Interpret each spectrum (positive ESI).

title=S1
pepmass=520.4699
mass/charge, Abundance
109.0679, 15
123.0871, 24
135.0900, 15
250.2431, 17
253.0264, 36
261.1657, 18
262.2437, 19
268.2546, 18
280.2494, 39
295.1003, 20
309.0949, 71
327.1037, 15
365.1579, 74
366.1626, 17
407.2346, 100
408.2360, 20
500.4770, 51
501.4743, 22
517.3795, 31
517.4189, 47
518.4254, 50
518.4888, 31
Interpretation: No annotation. tR 565 s.

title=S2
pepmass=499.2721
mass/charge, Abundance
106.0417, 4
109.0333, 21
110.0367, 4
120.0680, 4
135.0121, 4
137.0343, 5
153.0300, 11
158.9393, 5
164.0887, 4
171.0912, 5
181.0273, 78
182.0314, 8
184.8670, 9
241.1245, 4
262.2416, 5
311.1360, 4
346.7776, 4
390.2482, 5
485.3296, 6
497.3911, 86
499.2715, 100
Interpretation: Fragments with one fitting formula: 171.0912 C11H11N2+, 153.0300 C6H5N2O3+. tR 566 s.

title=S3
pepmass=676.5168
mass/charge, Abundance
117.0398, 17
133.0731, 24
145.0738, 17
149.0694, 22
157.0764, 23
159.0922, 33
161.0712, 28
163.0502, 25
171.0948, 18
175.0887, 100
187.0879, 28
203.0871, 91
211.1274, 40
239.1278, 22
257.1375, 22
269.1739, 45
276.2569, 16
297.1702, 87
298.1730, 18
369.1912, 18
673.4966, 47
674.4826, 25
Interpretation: Fragments with one fitting formula: 157.0764 C10H9N2+. tR 571 s.

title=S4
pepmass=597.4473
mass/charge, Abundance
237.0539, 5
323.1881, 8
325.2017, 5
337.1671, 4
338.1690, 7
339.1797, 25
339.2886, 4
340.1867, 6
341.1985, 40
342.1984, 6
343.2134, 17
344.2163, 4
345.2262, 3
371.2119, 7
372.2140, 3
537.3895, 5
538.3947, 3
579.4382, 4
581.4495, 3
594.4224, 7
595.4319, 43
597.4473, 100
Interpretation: Candidate ion formulas, none certain: C33H61N2O7+ (55% of fragment height). If right, neutral C33H60N2O7, [M+H]+. If C33H61N2O7+: fragment formulas: 537.3895 C30H53N2O6+, 339.1797 C18H27O6+, 325.2017 C18H29O5+, 237.0539 C15H9O3+. tR 589 s.

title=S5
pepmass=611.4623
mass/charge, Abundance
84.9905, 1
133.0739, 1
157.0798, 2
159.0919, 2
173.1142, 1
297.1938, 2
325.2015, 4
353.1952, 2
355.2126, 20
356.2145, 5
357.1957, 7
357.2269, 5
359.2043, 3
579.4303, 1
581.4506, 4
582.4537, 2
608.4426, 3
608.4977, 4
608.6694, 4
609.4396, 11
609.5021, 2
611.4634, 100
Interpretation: Neutral losses: CH2O to 581.4506. tR 589 s.

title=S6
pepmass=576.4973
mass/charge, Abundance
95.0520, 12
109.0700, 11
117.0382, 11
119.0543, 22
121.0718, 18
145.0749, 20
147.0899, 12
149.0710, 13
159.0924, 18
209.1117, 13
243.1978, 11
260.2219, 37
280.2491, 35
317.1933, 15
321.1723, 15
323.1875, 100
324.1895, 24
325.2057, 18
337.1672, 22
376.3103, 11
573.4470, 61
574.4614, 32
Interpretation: Unassigned. tR 591 s.

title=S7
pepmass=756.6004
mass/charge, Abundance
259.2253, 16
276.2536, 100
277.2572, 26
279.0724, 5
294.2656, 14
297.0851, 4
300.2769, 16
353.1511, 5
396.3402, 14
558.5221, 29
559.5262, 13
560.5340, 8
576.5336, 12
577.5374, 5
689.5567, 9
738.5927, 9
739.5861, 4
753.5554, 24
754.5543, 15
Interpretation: Neutral losses: C6H12O6 to 576.5336. Ion formula probably C43H82NO9+. This scan alone may not settle the call. tR 594 s.

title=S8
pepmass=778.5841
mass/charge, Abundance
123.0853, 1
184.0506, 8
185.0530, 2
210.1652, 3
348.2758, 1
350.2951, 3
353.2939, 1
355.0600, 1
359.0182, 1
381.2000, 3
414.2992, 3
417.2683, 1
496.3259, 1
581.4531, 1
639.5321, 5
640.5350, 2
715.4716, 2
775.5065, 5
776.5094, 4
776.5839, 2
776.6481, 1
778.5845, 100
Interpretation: Ion formula probably C43H81NNaO9+. This ion alone may not settle the call. tR 594 s.

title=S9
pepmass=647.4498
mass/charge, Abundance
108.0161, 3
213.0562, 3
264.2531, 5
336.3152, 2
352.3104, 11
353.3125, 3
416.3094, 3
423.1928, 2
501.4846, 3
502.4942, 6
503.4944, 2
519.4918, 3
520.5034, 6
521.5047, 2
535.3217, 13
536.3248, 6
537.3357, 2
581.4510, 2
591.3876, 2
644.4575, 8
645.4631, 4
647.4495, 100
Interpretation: Neutral losses: C4H8 to 591.3876. Ion formula probably C36H64NaO8+. This scan alone may not settle the call. tR 601 s.

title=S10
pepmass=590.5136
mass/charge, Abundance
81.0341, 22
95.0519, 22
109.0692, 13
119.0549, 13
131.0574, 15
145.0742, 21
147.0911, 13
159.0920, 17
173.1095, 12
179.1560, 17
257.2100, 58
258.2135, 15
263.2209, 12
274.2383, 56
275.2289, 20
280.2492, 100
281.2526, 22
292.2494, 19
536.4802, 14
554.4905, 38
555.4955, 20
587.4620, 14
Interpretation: Neutral losses: 2 H2O to 554.4905, 3 H2O to 536.4802. Fragments with one fitting formula: 147.0911 C9H11N2+, 81.0341 C5H5O+. tR 602 s.

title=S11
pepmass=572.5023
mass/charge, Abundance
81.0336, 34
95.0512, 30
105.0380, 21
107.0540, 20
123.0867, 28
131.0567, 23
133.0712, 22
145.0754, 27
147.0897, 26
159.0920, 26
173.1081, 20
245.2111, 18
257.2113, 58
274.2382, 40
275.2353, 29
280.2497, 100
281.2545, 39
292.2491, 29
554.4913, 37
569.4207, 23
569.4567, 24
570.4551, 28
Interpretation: Neutral losses: H2O to 554.4913. Fragments with one fitting formula: 145.0754 C9H9N2+, 81.0336 C5H5O+. tR 603 s.

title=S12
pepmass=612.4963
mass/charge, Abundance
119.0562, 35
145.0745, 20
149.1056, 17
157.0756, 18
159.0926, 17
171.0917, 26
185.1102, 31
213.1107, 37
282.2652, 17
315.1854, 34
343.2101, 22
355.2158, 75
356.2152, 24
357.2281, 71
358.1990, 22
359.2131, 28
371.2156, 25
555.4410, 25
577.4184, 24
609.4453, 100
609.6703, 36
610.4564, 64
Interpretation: Fragments with one fitting formula: 171.0917 C11H11N2+, 157.0756 C10H9N2+. tR 604 s.

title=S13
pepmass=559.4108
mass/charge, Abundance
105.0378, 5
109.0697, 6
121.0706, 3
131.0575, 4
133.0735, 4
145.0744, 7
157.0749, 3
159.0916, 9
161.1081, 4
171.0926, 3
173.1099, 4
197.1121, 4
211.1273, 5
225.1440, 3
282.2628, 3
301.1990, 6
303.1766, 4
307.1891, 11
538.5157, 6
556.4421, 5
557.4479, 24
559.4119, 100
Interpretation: No confident match or formula. tR 607 s.

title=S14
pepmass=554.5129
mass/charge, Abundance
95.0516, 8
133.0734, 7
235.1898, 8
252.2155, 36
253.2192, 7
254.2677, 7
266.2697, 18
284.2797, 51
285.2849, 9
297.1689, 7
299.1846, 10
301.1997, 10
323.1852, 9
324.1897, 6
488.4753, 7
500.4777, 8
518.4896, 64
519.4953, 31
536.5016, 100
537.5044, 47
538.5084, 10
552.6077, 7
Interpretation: Neutral losses: H2O to 536.5016, 2 H2O to 518.4896. tR 611 s.

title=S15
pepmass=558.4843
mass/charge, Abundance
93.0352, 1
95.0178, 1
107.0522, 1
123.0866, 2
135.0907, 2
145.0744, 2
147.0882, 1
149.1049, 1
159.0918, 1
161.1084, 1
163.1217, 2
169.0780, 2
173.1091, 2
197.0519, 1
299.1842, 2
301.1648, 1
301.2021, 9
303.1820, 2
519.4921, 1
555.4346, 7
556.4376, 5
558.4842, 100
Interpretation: No confident match or formula. tR 614 s.

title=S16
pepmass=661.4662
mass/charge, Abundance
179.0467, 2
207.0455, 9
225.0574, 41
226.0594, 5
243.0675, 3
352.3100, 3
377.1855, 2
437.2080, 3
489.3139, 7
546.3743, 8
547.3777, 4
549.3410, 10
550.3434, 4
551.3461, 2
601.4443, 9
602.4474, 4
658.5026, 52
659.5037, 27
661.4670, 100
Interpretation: Neutral losses: C2H4O2 to 601.4443. Ion formula probably C37H66NaO8+. Much of the strong signal is not assigned to this ion. tR 615 s.

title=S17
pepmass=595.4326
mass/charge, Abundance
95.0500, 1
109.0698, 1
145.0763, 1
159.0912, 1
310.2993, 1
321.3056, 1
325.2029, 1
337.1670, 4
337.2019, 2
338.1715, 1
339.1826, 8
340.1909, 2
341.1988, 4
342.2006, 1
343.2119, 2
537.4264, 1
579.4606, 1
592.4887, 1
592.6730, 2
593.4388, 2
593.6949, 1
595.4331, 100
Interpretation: Fragments with one fitting formula: 145.0763 C9H9N2+. tR 616 s.

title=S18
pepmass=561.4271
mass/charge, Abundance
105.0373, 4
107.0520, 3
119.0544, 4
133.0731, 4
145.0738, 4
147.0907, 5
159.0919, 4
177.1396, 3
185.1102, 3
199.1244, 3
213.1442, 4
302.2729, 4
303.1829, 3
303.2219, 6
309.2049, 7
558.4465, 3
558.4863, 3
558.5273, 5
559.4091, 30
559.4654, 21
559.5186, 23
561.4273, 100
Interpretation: Unassigned. tR 620 s.

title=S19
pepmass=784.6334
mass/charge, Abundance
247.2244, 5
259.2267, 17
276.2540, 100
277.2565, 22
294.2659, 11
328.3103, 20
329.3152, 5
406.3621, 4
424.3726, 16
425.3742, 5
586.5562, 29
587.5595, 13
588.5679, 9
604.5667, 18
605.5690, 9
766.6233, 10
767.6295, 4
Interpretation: Neutral losses: H2O to 766.6233, C6H12O6 to 604.5667. tR 628 s.

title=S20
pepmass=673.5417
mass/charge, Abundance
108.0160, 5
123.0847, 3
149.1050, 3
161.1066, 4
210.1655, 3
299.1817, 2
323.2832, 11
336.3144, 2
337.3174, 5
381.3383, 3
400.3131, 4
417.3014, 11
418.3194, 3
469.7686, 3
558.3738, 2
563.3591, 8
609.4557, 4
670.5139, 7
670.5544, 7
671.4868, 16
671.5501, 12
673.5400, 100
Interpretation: Ion formula probably C42H73O6+. tR 629 s.

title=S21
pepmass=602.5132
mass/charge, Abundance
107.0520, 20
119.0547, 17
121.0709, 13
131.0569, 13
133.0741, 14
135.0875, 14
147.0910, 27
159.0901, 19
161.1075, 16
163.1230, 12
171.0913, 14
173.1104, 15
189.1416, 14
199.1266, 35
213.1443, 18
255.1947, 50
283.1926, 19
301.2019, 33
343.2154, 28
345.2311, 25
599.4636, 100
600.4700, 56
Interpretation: Fragments with one fitting formula: 171.0913 C11H11N2+, 163.1230 C10H15N2+, 161.1075 C10H13N2+. tR 632 s.

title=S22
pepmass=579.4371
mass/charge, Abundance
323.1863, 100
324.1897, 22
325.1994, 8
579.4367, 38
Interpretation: Candidate ion formulas, none certain: C33H59N2O6+ (58% of fragment height). tR 633 s.

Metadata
Sample origin: Sarcophyton glaucum
Mass spectrometer: maXis
Sample metadata: latitude and longitude as deposited: 7.18 N, 134.36 E; method: C18 reverse phase, ESI positive, maXis; extract: dichloromethane-methanol (1:1); genotype: clade F; material: soft coral tissue, dried
Data set: Sarcophyton coral samples from Palau
